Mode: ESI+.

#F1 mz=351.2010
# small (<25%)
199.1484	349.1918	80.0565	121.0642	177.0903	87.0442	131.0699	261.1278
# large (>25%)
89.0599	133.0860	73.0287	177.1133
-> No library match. Candidate ion formulas, none certain: C16H31O8+ 0.59. Top candidate: [M+H]+ of C16H30O8. Assuming C16H31O8+: peaks explained: 199.1484 C15H19+, 177.0903 C11H13O2+, 133.0860 C6H13O3+, 131.0699 C6H11O3+, 121.0642 C8H9O+, 89.0599 C4H9O2+, 87.0442 C4H7O2+, 73.0287 C3H5O2+. tR 3.5 min.

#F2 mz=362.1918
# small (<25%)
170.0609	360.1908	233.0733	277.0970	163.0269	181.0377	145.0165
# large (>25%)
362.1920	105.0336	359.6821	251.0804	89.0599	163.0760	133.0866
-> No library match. No formula scored well. Small ions: 133.0866 C6H13O3+, 89.0599 C4H9O2+. tR 3.5 min.

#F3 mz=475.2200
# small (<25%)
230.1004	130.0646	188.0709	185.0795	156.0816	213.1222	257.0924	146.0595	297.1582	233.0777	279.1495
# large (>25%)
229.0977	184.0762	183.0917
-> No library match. No formula scored well. Small ions: 156.0816 C11H10N+, 130.0646 C9H8N+. tR 3.8 min.

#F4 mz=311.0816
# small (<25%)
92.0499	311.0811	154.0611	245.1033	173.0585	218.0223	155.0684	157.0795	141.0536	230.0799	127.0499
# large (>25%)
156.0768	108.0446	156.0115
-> [M+H]+ of C12H14N4O4S, probably Sulfadimethoxine, COc1cc(NS(=O)(=O)c2ccc(N)cc2)nc(OC)n1. Class: Benzene and substituted derivatives. tR 3.8 min.
Possible structures for C12H14N4O4S [M+H]+ (probability): Sulfadimethoxine, COc1cc(NS(=O)(=O)c2ccc(N)cc2)nc(OC)n1, p=0.79; sulphamoprine, COc1cc(OC)nc(NS(=O)(=O)c2ccc(N)cc2)n1, p=0.09; Sulfadoxine, COc1ncnc(NS(=O)(=O)c2ccc(N)cc2)c1OC, p=0.05; other, p=0.07
Peak assignments: 92.0499: C6H6N+ from *c1ccc(N)cc1; 108.0446: C6H6NO+; 141.0536: C7H9O3+; 154.0611: C6H8N3O2+ from *Nc1cc(OC)nc(OC)n1; 156.0115: C6H6NO2S+ from *S(=O)(=O)c1ccc(N)cc1; 156.0768: C6H10N3O2+ from *Nc1cc(OC)nc(OC)n1; 218.0223: C6H8N3O4S+ from *S(=O)(=O)Nc1cc(OC)nc(OC)n1; 245.1033: C12H13N4O2+ loss of H2O2S; 311.0811: C12H15N4O4S+ (precursor)

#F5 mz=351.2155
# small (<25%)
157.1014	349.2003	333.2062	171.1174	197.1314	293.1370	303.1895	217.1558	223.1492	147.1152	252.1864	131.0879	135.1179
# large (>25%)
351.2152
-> Tentative composition C20H31O5+. tR 4.2 min.
Peak assignments: 157.1014: C12H13+; 171.1174: C13H15+; 223.1492: C17H19+; 252.1864: C19H24+•; 293.1370: C16H21O5+ loss of C4H10; 333.2062: C20H29O4+ loss of H2O; 351.2152: C20H31O5+ (precursor)

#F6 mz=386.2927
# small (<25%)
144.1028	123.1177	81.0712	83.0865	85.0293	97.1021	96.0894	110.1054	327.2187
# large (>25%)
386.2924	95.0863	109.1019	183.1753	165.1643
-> Ion C21H40NO5+, likely [M+H]+ of C21H39NO5; structure open. tR 5.2 min.
Peak assignments: 83.0865: C6H11+; 85.0293: C4H5O2+; 95.0863: C7H11+; 97.1021: C7H13+; 109.1019: C8H13+; 123.1177: C9H15+; 144.1028: C7H14NO2+; 165.1643: C12H21+; 183.1753: C12H23O+; 386.2924: C21H40NO5+ (precursor)

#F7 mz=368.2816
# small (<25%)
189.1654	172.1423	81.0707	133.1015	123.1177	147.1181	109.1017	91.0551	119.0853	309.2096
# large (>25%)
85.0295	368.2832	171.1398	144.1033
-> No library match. No formula scored well. Small ions: 133.1015 C10H13+, 123.1177 C9H15+, 109.1017 C8H13+, 91.0551 C7H7+, 81.0707 C6H9+. tR 5.4 min.

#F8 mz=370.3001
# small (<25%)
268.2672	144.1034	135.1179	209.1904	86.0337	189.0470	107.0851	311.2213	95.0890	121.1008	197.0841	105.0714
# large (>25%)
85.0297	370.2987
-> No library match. No formula scored well. Small ions: 121.1008 C9H13+, 107.0851 C8H11+. tR 5.8 min.

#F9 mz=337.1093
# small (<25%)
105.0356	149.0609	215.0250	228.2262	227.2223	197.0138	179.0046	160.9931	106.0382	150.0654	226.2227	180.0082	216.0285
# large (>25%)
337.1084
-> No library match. No formula scored well. tR 5.9 min.

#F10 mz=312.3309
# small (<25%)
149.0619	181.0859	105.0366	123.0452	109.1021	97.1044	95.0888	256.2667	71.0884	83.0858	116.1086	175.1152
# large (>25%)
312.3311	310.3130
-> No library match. No formula scored well. Mass differences fit C4H8 to 256.2667. Small ions: 109.1021 C8H13+, 83.0858 C6H11+. tR 8.9 min.

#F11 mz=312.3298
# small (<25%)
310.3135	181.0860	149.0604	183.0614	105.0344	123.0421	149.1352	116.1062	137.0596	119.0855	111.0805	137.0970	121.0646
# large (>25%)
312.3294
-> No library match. No formula scored well. tR 9.4 min.

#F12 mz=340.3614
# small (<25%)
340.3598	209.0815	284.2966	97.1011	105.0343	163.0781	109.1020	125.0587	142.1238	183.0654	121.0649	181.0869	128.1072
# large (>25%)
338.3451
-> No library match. No formula scored well. Small ions: 109.1020 C8H13+, 97.1011 C7H13+. tR 9.6 min.

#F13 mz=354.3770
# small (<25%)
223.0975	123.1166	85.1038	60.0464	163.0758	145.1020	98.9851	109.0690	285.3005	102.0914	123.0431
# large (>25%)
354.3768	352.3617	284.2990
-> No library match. No formula scored well. Small ions: 145.1020 C11H13+, 123.1166 C9H15+. tR 9.7 min.

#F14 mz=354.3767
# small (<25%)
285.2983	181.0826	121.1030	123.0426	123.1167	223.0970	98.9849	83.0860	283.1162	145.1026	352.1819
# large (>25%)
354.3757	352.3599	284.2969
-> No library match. No formula scored well. Small ions: 123.1167 C9H15+, 83.0860 C6H11+. tR 9.7 min.

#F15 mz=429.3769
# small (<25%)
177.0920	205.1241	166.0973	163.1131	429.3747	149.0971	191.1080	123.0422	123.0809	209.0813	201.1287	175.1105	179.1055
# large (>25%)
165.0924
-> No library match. No formula scored well. Small ions: 123.0809 C8H11O+. tR 9.9 min.

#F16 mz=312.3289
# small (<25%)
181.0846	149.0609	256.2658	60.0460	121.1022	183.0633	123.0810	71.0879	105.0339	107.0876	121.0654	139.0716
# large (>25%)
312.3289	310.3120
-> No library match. No formula scored well. Mass differences fit C4H8 to 256.2658. tR 10.0 min.

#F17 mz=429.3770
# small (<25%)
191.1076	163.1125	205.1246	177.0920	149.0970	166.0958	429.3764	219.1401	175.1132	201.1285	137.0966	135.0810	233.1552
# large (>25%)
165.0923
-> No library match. No formula scored well. Small ions: 163.1125 C11H15O+, 149.0970 C10H13O+, 137.0966 C9H13O+. tR 10.0 min.

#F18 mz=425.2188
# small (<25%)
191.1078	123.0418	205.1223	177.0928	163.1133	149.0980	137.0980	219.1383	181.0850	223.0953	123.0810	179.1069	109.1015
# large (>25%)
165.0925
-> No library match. No formula scored well. Small ions: 123.0810 C8H11O+, 109.1015 C8H13+. tR 10.0 min.

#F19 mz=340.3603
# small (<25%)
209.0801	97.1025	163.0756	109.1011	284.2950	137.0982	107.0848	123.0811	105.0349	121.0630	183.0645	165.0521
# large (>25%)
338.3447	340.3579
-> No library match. No formula scored well. Small ions: 123.0811 C8H11O+, 109.1011 C8H13+, 107.0848 C8H11+. tR 10.1 min.

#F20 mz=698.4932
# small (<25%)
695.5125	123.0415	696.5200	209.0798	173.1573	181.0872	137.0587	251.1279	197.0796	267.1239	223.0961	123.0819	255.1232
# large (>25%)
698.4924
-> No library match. No formula scored well. tR 10.1 min.

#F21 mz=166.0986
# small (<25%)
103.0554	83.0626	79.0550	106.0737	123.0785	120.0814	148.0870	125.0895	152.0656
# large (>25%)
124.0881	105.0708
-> Tentative composition C8H12N3O+. tR 10.2 min.

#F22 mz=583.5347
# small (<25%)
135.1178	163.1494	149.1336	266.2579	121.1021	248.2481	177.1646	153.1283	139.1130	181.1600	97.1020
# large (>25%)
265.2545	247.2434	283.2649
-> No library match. No formula scored well. Small ions: 153.1283 C10H17O+, 135.1178 C10H15+, 121.1021 C9H13+, 97.1020 C7H13+. tR 10.4 min.

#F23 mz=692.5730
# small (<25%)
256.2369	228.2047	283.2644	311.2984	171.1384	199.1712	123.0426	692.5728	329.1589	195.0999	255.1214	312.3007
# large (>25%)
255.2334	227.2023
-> Ion C38H78NO9+, likely [M+NH4]+ of C38H74O9; structure open. tR 10.4 min.

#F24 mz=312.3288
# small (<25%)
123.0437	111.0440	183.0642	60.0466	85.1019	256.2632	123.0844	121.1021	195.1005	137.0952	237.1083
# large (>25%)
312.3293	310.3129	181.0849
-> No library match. No formula scored well. Small ions: 85.1019 C6H13+. tR 10.5 min.

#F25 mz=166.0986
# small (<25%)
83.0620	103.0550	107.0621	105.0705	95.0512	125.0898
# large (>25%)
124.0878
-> Tentative composition C8H12N3O+. tR 10.7 min.

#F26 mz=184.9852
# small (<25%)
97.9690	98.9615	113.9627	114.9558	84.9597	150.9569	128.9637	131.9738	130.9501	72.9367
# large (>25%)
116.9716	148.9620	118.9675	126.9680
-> Likely inorganic or metal-containing ion. tR 12.2 min.

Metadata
Source: Homo sapiens
MS platform: maXis
Study design: Preterm infants born to mothers with or without a history of asthma were followed in the NICU. Stool (FS) and breast milk feed (BMS) samples were profiled by untargeted LC-MS/MS to compare metabolomes between maternal asthma and control groups over the first weeks of life.
This injection: clinical group: preterm infant; method: C18 RP-UHPLC, positive mode, Bruker maXis; material: infant stool
Data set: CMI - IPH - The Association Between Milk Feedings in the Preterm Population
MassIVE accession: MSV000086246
